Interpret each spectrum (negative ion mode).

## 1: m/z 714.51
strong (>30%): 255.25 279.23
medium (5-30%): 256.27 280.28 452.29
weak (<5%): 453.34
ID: Probably PE 34:2, C39H74NO8P, as [M-H]-. A better scan would help confirm this.

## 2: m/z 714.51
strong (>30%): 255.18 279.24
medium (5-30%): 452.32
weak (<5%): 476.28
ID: Probably PE 34:2, C39H74NO8P, as [M-H]-.

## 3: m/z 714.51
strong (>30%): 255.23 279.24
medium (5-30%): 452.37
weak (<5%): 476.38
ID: Best ion formula, uncertain: C39H73NO8P-.

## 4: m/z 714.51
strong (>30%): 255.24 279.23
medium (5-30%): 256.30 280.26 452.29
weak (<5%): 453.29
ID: Ion formula C39H73NO8P-; adduct and structure open.

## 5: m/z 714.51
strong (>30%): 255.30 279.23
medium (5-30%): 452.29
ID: Probably PE 34:2, C39H74NO8P, as [M-H]-.

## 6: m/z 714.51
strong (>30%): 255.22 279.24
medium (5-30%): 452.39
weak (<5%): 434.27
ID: Best ion formula, uncertain: C39H73NO8P-. A better scan would help confirm this.

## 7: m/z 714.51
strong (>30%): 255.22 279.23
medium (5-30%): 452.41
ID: Probably PE 34:2, C39H74NO8P, as [M-H]-.

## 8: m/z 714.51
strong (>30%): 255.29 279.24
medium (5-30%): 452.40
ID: Ion formula C39H73NO8P-; adduct and structure open.

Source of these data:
Instrument: LTQ-FT
